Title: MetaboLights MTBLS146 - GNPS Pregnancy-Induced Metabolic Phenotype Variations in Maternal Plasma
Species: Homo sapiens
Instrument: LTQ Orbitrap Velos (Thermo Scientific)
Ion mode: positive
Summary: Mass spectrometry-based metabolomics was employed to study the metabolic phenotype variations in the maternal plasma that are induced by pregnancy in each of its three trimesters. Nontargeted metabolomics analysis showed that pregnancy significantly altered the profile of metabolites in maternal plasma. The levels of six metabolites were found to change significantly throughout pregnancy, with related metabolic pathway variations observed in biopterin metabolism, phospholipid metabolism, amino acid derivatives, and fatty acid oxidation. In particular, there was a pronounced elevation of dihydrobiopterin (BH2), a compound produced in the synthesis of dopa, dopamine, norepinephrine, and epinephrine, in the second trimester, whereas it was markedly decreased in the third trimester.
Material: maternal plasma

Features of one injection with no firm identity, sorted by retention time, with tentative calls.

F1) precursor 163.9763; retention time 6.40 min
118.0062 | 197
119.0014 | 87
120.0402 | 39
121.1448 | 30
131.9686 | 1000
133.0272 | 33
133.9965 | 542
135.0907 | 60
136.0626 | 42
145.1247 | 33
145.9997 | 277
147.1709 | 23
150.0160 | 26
Likely inorganic or metal-containing ion. A better scan would help confirm this. (p = 0.78)

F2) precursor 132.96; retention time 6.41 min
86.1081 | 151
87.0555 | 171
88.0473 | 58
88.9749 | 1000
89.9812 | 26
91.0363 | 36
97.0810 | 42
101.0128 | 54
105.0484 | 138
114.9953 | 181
Likely inorganic or metal-containing ion. A better scan would help confirm this. (p = 0.78)

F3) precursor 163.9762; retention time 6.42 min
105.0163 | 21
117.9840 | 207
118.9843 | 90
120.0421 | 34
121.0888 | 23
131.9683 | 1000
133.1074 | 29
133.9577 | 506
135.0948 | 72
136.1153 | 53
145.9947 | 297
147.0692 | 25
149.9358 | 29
Likely inorganic or metal-containing ion. A better scan would help confirm this. (p = 0.76)

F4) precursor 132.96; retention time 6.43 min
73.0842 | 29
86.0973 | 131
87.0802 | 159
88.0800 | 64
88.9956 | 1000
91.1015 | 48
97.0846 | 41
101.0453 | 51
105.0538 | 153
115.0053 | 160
Likely inorganic or metal-containing ion. A better scan would help confirm this. (p = 0.78)

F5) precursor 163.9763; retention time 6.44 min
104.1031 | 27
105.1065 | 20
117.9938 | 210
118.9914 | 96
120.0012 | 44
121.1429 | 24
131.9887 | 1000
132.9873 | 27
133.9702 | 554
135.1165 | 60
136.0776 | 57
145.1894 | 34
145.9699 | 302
Likely inorganic or metal-containing ion. A better scan would help confirm this. (p = 0.76)

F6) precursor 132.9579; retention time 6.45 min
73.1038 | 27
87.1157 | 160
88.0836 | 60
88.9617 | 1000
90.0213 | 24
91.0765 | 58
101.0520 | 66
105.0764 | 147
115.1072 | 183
Likely inorganic or metal-containing ion. A better scan would help confirm this. (p = 0.72)

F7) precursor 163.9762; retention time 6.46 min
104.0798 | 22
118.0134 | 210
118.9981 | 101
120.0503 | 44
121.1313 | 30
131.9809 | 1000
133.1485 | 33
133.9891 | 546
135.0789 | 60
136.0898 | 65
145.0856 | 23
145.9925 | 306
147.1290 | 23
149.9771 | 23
Likely inorganic or metal-containing ion. A better scan would help confirm this. (p = 0.78)

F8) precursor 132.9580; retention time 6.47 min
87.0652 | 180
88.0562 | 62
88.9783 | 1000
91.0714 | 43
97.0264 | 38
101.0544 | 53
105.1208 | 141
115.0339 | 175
Likely inorganic or metal-containing ion. A better scan would help confirm this. (p = 0.76)

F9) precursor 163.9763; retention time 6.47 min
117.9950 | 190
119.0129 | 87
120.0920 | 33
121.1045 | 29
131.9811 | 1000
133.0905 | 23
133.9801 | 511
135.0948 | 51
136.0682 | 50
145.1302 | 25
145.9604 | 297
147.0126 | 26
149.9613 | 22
Likely inorganic or metal-containing ion. A better scan would help confirm this. (p = 0.78)

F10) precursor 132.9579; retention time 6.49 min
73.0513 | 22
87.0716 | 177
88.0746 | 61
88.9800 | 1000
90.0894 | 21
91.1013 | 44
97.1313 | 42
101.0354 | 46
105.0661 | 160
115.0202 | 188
Likely inorganic or metal-containing ion. A better scan would help confirm this. (p = 0.73)

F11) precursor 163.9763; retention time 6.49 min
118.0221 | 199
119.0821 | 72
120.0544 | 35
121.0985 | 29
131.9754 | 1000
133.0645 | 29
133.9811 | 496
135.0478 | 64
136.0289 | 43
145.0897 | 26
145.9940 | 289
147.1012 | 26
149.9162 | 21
Likely inorganic or metal-containing ion. A better scan would help confirm this. (p = 0.76)

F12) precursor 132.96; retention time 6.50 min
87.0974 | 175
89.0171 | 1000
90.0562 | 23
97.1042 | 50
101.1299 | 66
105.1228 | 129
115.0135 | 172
Likely inorganic or metal-containing ion. A better scan would help confirm this. (p = 0.78)

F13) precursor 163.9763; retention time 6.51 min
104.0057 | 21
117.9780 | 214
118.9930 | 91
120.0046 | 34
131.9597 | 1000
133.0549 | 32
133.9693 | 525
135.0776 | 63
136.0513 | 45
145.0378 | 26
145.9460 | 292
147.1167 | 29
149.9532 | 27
Reads as iron adduct ion (FeC3H8O4+). A better scan would help confirm this. (p = 0.89)

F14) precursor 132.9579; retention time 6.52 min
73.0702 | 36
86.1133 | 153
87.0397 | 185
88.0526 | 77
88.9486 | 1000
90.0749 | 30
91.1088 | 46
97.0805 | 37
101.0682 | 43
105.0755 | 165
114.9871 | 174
Likely inorganic or metal-containing ion. A better scan would help confirm this. (p = 0.70)

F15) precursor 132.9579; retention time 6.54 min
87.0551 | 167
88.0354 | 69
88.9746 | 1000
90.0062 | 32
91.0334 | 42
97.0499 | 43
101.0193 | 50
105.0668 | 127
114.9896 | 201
Likely inorganic or metal-containing ion. A better scan would help confirm this. (p = 0.71)

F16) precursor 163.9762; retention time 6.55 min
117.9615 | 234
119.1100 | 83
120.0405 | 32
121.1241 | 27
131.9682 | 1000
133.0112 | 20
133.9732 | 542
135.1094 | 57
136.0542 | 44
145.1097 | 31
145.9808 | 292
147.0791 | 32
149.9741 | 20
Likely inorganic or metal-containing ion. A better scan would help confirm this. (p = 0.76)

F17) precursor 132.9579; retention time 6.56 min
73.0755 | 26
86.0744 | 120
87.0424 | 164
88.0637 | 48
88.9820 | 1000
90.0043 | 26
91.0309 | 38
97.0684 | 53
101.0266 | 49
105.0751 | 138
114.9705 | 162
Likely inorganic or metal-containing ion. (p = 0.80)

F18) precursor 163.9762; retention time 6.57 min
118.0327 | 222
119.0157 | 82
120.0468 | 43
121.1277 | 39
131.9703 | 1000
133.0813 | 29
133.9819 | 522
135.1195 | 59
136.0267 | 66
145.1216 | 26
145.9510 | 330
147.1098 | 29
Likely inorganic or metal-containing ion. A better scan would help confirm this. (p = 0.76)

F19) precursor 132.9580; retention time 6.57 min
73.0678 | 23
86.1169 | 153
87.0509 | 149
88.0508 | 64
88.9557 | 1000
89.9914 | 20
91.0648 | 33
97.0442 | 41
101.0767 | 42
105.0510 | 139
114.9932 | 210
Likely inorganic or metal-containing ion. A better scan would help confirm this. (p = 0.60)

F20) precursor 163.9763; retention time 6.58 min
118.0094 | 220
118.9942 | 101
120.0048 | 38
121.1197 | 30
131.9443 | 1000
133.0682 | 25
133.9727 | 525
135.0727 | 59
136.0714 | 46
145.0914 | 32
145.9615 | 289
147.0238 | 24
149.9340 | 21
Likely inorganic or metal-containing ion. A better scan would help confirm this. (p = 0.78)

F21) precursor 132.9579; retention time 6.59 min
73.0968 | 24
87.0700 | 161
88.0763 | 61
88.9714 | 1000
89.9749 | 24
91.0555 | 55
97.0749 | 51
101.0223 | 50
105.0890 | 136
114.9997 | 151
Likely inorganic or metal-containing ion. A better scan would help confirm this. (p = 0.62)

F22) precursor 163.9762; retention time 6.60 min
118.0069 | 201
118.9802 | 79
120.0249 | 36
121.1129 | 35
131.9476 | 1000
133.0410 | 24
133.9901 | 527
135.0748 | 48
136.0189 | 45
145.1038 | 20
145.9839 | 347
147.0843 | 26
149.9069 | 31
Likely inorganic or metal-containing ion. A better scan would help confirm this. (p = 0.77)

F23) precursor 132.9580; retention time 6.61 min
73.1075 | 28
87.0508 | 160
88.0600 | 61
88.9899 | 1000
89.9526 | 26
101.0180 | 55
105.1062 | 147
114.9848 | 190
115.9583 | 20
Likely inorganic or metal-containing ion. A better scan would help confirm this. (p = 0.72)

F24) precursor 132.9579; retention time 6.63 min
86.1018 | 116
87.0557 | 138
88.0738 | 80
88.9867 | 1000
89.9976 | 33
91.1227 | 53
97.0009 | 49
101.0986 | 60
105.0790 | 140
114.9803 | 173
Likely inorganic or metal-containing ion. A better scan would help confirm this. (p = 0.66)

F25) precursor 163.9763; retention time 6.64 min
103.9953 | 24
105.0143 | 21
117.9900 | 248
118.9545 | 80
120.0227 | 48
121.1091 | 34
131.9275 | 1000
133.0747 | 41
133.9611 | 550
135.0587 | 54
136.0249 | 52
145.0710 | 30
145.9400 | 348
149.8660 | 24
Likely inorganic or metal-containing ion. A better scan would help confirm this. (p = 0.78)

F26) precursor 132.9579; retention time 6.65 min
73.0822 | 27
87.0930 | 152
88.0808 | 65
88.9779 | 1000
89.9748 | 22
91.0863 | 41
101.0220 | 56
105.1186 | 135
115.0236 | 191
Likely inorganic or metal-containing ion. A better scan would help confirm this. (p = 0.67)

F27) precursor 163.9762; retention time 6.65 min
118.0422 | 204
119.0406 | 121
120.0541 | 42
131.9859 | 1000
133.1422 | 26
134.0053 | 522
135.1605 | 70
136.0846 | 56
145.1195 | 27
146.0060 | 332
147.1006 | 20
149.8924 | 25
Likely inorganic or metal-containing ion. A better scan would help confirm this. (p = 0.78)

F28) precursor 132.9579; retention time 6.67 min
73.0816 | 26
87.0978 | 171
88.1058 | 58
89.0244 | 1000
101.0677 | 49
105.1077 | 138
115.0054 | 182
Likely inorganic or metal-containing ion. A better scan would help confirm this. (p = 0.74)

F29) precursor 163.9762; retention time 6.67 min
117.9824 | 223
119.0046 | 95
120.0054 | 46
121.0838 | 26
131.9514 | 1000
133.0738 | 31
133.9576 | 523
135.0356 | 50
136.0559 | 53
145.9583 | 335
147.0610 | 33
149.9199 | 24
Likely inorganic or metal-containing ion. (p = 0.80)
